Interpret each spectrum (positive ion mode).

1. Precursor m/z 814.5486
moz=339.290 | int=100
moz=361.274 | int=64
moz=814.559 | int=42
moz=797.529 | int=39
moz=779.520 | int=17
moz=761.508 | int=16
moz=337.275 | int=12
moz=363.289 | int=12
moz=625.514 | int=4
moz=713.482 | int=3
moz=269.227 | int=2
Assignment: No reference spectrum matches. No confident formula. Losses from the precursor: NH3 to 797.529, H2O + NH3 to 779.520. tR 5.0 min.

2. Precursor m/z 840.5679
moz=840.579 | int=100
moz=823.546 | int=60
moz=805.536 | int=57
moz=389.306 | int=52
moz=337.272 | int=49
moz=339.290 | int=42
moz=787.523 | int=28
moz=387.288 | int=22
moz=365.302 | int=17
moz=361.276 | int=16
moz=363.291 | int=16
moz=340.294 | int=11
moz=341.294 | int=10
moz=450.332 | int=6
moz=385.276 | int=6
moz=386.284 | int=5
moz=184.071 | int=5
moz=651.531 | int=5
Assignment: Tentative composition C46H83NO10P+. tR 5.1 min.
Peak assignments: m/z 337.272 C21H37O3+; m/z 339.290 C21H39O3+; m/z 361.276 C23H37O3+; m/z 363.291 C23H39O3+; m/z 385.276 C25H37O3+; m/z 387.288 C25H39O3+; m/z 389.306 C25H41O3+; m/z 787.523 C46H76O8P+; m/z 805.536 C46H78O9P+; m/z 823.546 C46H80O10P+; m/z 840.579 C46H83NO10P+ (precursor)

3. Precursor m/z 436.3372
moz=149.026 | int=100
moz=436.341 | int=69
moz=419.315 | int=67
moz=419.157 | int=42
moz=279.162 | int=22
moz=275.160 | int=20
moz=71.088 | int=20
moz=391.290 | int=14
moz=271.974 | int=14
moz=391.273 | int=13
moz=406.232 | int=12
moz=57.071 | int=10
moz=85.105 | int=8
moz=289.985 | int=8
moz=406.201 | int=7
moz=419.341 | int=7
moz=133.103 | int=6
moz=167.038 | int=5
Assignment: Tentative composition C26H46NO4+. This spectrum alone may not be enough to confirm it. tR 5.1 min.

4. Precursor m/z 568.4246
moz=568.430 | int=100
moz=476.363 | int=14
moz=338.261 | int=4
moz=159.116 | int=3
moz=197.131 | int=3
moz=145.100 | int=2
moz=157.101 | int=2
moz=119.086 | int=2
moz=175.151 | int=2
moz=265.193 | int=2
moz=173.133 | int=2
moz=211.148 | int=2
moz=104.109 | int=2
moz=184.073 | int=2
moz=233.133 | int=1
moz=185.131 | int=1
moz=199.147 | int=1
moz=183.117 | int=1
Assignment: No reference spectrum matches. No confident formula. By mass alone: 119.086 C9H11+. tR 5.1 min.

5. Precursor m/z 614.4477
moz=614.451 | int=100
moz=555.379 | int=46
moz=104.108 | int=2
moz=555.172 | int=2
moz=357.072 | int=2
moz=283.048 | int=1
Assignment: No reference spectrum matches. Formula candidates: C34H65NO6P+ (68% of fragment height). Losses from the precursor: C3H9N to 555.379. By mass alone: 104.108 C5H14NO+. tR 5.2 min.

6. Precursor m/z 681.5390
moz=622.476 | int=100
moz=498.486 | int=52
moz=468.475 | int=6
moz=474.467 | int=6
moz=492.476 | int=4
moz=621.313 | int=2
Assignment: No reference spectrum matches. Formula candidates: C39H73N2O7+ (90% of fragment height). tR 5.2 min.

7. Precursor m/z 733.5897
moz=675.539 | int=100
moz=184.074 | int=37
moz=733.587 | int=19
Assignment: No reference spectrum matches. Formula candidates: C40H81N2O9+ (85% of fragment height). tR 5.2 min.

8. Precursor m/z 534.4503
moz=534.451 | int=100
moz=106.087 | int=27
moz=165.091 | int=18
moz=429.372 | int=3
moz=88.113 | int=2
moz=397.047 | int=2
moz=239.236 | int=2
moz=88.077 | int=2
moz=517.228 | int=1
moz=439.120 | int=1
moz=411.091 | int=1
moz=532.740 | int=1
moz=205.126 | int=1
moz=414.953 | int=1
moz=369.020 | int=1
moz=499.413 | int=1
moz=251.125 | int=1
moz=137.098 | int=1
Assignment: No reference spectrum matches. Formula candidates: C33H60NO4+ (62% of fragment height). Under C33H60NO4+: main product ions: 429.372 C29H49O2+, 239.236 C16H31O+, 165.091 C10H13O2+. tR 5.3 min.

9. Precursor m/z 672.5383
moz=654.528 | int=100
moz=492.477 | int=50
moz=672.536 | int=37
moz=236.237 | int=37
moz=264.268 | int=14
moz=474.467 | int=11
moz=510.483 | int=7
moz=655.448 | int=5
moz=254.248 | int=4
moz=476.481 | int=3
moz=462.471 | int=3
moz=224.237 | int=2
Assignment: Likely the lipid HexCer 32:1;O2 (C38H73NO8, [M+H]+). Confidence 0.78. tR 5.4 min.
Peak assignments: m/z 236.237 C16H30N+; m/z 264.268 C18H34N+; m/z 474.467 C32H60NO+; m/z 492.477 C32H62NO2+; m/z 654.528 C38H72NO7+; m/z 672.536 C38H74NO8+ (precursor)

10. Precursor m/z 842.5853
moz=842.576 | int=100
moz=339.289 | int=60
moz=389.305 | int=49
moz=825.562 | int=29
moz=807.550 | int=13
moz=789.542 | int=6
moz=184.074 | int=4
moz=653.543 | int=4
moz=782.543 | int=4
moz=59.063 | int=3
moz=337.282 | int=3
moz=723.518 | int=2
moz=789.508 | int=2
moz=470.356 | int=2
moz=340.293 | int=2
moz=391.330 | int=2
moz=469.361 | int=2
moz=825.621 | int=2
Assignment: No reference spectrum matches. No confident formula. Losses from the precursor: NH3 to 825.562, H2O + NH3 to 807.550. tR 5.5 min.

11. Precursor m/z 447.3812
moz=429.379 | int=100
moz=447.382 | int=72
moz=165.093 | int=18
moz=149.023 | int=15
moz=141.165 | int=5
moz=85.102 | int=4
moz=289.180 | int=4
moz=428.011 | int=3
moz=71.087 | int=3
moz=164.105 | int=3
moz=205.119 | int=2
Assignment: Tentative composition C29H51O3+. This ion alone may not settle the call. Some main peaks are unassigned, so the spectrum may be mixed. tR 5.5 min.

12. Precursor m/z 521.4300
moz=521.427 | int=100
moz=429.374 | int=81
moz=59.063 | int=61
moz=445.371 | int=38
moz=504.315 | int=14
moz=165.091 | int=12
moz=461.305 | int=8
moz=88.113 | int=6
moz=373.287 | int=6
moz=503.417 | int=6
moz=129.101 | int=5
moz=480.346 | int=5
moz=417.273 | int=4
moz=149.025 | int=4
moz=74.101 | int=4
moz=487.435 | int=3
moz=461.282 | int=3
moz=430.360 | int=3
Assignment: Tentative composition C31H57N2O4+. Confidence 0.52. tR 5.5 min.
Peak assignments: m/z 88.113 C5H14N+; m/z 129.101 C6H13N2O+; m/z 149.025 C8H5O3+; m/z 165.091 C10H13O2+; m/z 429.374 C29H49O2+; m/z 445.371 C29H49O3+; m/z 503.417 C31H55N2O3+; m/z 521.427 C31H57N2O4+ (precursor)

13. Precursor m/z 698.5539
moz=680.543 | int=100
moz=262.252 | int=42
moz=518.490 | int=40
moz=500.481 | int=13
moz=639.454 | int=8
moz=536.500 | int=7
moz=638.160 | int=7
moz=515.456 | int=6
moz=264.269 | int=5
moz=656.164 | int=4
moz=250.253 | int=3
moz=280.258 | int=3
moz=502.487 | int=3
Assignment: Tentatively the lipid HexCer 34:2;O2 (C40H75NO8, [M+H]+). Confidence 0.52. tR 5.6 min.
Peak assignments: m/z 262.252 C18H32N+; m/z 264.269 C18H34N+; m/z 500.481 C34H62NO+; m/z 518.490 C34H64NO2+; m/z 536.500 C34H66NO3+; m/z 680.543 C40H74NO7+

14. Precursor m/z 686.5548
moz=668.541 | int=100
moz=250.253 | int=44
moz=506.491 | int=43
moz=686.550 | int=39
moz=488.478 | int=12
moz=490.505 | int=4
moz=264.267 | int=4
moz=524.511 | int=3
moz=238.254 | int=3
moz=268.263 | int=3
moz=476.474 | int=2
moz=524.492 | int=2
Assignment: Tentatively the lipid HexCer 33:1;O2 (C39H75NO8, [M+H]+). Confidence 0.57. tR 5.8 min.
Peak assignments: m/z 250.253 C17H32N+; m/z 506.491 C33H64NO2+; m/z 668.541 C39H74NO7+; m/z 686.550 C39H76NO8+ (precursor)

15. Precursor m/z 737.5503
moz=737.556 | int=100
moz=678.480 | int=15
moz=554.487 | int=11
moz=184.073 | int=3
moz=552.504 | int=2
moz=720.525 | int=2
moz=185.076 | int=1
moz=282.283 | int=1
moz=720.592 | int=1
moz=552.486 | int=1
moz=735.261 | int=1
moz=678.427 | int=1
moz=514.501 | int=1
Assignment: C40H79N2NaO6P+; most likely C40H79N2O6P as [M+Na]+. No structure assigned. Confidence 0.97. tR 5.8 min.
Peak assignments: m/z 678.480 C37H70NNaO6P+; m/z 720.525 C40H76NNaO6P+; m/z 737.556 C40H79N2NaO6P+ (precursor)

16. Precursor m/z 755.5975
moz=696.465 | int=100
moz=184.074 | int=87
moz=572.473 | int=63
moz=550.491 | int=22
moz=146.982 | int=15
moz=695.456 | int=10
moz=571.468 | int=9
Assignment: The ion is C43H84N2O6P+. tR 6.3 min.

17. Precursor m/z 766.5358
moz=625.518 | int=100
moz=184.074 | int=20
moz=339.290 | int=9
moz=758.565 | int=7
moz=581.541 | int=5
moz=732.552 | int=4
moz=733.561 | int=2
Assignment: The ion is C43H77NO8P+. tR 6.5 min.

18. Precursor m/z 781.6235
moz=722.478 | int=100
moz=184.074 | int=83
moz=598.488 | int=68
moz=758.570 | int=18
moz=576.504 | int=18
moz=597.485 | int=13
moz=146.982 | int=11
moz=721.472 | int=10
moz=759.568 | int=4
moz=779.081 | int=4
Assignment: Tentative composition C45H86N2O6P+. A better scan would help confirm this. tR 6.5 min.

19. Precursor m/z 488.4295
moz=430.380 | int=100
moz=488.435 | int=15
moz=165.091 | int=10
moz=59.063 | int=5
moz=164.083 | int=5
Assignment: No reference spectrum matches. No confident formula. tR 6.6 min.

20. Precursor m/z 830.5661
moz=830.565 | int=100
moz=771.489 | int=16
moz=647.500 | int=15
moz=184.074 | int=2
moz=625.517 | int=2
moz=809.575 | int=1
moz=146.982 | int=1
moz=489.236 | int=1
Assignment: C46H82NNaO8P+; most likely C46H82NO8P as [M+Na]+. No structure assigned. Confidence 0.75. tR 6.6 min.
Peak assignments: m/z 146.982 C2H5NaO4P+; m/z 771.489 C43H73NaO8P+; m/z 830.565 C46H82NNaO8P+ (precursor)

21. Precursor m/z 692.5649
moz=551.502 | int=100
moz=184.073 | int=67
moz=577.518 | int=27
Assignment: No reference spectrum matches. Formula candidates: C37H79N3O6P+ (96% of fragment height). tR 6.7 min.

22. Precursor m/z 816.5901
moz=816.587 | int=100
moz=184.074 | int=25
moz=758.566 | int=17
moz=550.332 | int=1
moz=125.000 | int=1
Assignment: C48H83NO7P+; most likely C48H82NO7P as [M+H]+. No structure assigned. Likely class: Glycerophospholipids. A better scan would help confirm this. Confidence 0.87. tR 6.7 min.
Peak assignments: m/z 184.074 C5H15NO4P+; m/z 816.587 C48H83NO7P+ (precursor)

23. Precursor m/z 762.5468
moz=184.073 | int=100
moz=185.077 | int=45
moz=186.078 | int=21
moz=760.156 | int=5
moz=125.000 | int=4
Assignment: Tentative composition C44H77NO7P+. Likely class: Glycerophospholipids. Confidence 0.78. tR 6.9 min.
Peak assignments: m/z 184.073 C5H15NO4P+

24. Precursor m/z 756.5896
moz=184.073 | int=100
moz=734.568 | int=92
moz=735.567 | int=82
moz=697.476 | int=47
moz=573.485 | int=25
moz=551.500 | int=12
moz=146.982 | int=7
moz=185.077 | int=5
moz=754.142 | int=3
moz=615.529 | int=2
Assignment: C43H83NO7P+; most likely C43H82NO7P as [M+H]+. No structure assigned. tR 7.1 min.

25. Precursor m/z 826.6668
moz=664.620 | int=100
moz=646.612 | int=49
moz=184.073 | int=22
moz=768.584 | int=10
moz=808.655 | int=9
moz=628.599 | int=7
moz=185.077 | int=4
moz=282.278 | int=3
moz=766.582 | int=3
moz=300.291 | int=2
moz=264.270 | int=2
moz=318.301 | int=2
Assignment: Tentatively the lipid HexCer 42:2;O3 (C48H91NO9, [M+H]+). Confidence 0.52. tR 7.3 min.
Peak assignments: m/z 628.599 C42H78NO2+; m/z 646.612 C42H80NO3+; m/z 664.620 C42H82NO4+

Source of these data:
Sample origin: Homo sapiens
Sample: clinical group: Coats disease
Data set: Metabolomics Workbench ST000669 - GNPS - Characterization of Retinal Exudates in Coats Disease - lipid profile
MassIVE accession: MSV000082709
